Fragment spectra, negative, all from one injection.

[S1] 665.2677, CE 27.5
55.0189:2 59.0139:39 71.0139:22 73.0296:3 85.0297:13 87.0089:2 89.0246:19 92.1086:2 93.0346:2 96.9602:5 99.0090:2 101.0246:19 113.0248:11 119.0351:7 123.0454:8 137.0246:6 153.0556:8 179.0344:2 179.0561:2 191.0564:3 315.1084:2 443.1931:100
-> Small ions: 153.0556 C8H9O3-, 123.0454 C7H7O2-, 119.0351 C4H7O4-, 113.0248 C5H5O3-, 101.0246 C4H5O3-, 89.0246 C3H5O3-, 85.0297 C4H5O2-, 71.0139 C3H3O2-, 59.0139 C2H3O2-. Formula candidates: C29H45O17- (score 0.47, explains 92%). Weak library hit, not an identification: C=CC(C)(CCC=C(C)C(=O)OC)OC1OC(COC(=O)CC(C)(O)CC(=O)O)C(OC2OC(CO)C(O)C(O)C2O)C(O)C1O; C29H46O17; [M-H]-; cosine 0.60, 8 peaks.

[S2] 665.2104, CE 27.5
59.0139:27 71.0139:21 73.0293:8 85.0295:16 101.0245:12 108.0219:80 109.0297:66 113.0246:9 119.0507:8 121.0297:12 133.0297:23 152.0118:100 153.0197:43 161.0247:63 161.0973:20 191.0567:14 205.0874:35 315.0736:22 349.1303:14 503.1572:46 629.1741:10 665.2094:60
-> Losses from the precursor: C6H10O5 to 503.1572. Small ions: 113.0246 C5H5O3-, 109.0297 C6H5O2-, 101.0245 C4H5O3-, 85.0295 C4H5O2-, 73.0293 C3H5O2-, 71.0139 C3H3O2-, 59.0139 C2H3O2-. Formula candidates: C31H37O16- (score 0.49, explains 97%).

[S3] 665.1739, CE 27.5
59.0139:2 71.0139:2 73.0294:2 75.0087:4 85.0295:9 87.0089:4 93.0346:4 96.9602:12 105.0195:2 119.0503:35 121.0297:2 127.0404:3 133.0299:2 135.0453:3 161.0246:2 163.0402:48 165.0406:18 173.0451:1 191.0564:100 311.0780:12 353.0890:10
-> Formula candidates: C30H33O17- (score 0.58, explains 94%). Top candidate: [M-H]- of C30H34O17. Under C30H33O17-: assigned ions: 353.0890 C16H17O9-, 311.0780 C14H15O8-, 191.0564 C7H11O6-, 165.0406 C5H9O6-, 163.0402 C9H7O3-, 119.0503 C8H7O-, 93.0346 C6H5O-, 87.0089 C3H3O3-, 85.0295 C4H5O2-.

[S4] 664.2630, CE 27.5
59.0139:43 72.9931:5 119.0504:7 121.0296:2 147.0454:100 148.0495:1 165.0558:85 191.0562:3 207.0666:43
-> Small ions: 72.9931 C2HO3-, 59.0139 C2H3O2-. Formula candidates: C32H42NO14- (score 0.15, explains 97%).

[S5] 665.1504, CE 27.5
59.0140:9[C2H3O2-] 71.0139:3 73.0296:2 85.0298:2 87.0089:2 89.0246:2 93.0347:3 101.0245:2 113.0244:2 119.0504:8[C8H7O-] 123.0458:1 132.0219:2 133.0296:37[C8H5O2-] 135.0454:4 161.0246:100[C9H5O3-] 163.0400:2 173.0460:1 179.0354:2 191.0560:2 210.0693:1 341.1094:1 629.1736:20
-> Tentative composition C33H29O15-.
Ranked candidates for C33H30O15 [M-H]-: O=C(C=Cc1ccc(O)c(O)c1)OCC1OC(OC(=O)C=Cc2ccc(O)c(O)c2)C(OC(=O)C=Cc2ccc(O)c(O)c2)C(O)C1O 14%; O=C(C=Cc1ccc(O)c(O)c1)OC1OC(CO)C(OC(=O)C=Cc2ccc(O)c(O)c2)C(OC(=O)C=Cc2ccc(O)c(O)c2)C1O 11%; none of these 75%

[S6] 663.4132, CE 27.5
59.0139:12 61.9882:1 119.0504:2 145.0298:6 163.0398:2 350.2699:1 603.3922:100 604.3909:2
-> Losses from the precursor: C2H4O2 to 603.3922. Small ions: 59.0139 C2H3O2-. Formula candidates: C38H55N4O6- (score 0.10, explains 100%).

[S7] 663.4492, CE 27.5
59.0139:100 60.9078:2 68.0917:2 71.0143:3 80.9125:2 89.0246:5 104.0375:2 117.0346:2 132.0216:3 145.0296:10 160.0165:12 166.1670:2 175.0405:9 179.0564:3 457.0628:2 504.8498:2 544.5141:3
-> Small ions: 59.0139 C2H3O2-. Formula candidates: C38H63O9- (score 0.30, explains 71%).

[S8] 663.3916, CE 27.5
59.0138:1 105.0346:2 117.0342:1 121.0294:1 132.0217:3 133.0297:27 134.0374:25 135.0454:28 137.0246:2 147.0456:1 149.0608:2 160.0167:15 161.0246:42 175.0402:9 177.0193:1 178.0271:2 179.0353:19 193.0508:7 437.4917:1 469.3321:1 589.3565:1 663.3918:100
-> Formula candidates: C40H55O8- (score 0.26, explains 100%).

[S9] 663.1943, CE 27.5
57.0346:1 59.0139:1 67.0190:4 71.0138:4[C3H3O2-] 81.0347:1 85.0296:5[C4H5O2-] 87.0088:7[C3H3O3-] 93.0346:25[C6H5O-] 99.0452:5[C5H7O2-] 111.0453:4[C6H7O2-] 115.0040:1 119.0503:9[C8H7O-] 127.0403:2 130.0875:1 145.0297:2 163.0402:9[C9H7O3-] 173.0457:8[C7H9O5-] 191.0565:100[C7H11O6-] 337.0938:25[C16H17O8-]
-> Tentative composition C31H35O16-.

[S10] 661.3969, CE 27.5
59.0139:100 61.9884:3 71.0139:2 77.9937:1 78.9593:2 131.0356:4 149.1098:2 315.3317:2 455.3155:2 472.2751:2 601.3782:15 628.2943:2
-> Losses from the precursor: C2H4O2 to 601.3782. Small ions: 59.0139 C2H3O2-.

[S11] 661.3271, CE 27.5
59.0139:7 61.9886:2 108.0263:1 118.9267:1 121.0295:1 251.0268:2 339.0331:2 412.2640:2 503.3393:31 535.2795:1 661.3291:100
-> Small ions: 59.0139 C2H3O2-. Formula candidates: C33H49N4O8S- (score 0.09, explains 88%).

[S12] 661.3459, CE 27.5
59.0139:100[C2H3O2-] 71.0139:39[C3H3O2-] 72.9933:2 78.9592:2 83.0142:2 85.0298:7[C4H5O2-] 87.0091:7[C3H3O3-] 89.0246:38[C3H5O3-] 95.0143:1 101.0245:21[C4H5O3-] 113.0246:18[C5H5O3-] 119.0350:12[C4H7O4-] 161.0457:2 179.0562:11[C6H11O6-] 277.2176:82[C18H29O2-] 291.2328:2 301.2182:2 319.2282:2 323.0991:18[C12H19O10-] 341.1088:29[C12H21O11-] 441.8224:1 601.3189:13
-> Likely formula C30H50O12 ([M+CH3COO]-, ion C32H53O14-).
Ranked candidates for C30H50O12 [M+CH3COO]-: CCC=CCC=CCC=CCCCCCCCC(=O)OCC1OC(OC2(CO)OC(CO)C(O)C2O)C(O)C(O)C1O 20%; CCC=CCC=CCC=CCCCCCCCC(=O)OCC1OC(OC2OC(CO)C(O)C(O)C2O)C(O)C(O)C1O (in silico) 4%; CCC=CCC=CCC=CCCCCCCCC(=O)OCC1(OC2OC(CO)C(O)C(O)C2O)OC(CO)C(O)C1O 3%; none of these 73%

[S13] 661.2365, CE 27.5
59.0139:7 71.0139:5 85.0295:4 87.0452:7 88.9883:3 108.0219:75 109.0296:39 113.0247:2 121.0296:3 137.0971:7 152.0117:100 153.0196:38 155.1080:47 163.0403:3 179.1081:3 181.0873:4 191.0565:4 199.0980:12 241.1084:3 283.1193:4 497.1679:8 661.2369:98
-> Small ions: 155.1080 C9H15O2-, 137.0971 C9H13O-, 109.0296 C6H5O2-, 87.0452 C4H7O2-, 59.0139 C2H3O2-. Formula candidates: C29H41O17- (score 0.48, explains 100%).

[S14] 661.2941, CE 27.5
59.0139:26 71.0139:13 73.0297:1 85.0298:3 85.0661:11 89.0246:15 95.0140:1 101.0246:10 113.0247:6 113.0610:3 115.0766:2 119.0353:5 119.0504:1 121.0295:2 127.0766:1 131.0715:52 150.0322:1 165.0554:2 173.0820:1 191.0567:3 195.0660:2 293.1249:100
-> Small ions: 131.0715 C6H11O3-, 119.0353 C4H7O4-, 113.0247 C5H5O3-, 101.0246 C4H5O3-, 89.0246 C3H5O3-, 85.0661 C5H9O-, 71.0139 C3H3O2-, 59.0139 C2H3O2-. Formula candidates: C27H49O18- (score 0.46, explains 100%).

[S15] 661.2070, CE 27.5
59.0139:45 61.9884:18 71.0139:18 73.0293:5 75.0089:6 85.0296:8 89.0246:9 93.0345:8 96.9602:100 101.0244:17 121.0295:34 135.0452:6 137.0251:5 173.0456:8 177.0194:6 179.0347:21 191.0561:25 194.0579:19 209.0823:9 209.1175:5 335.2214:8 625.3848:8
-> Small ions: 101.0244 C4H5O3-, 93.0345 C6H5O-, 89.0246 C3H5O3-, 85.0296 C4H5O2-, 75.0089 C2H3O3-, 73.0293 C3H5O2-, 71.0139 C3H3O2-, 59.0139 C2H3O2-.

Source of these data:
Species named by the depositors: Prunus persica
Acquired on: Q Exactive
Title: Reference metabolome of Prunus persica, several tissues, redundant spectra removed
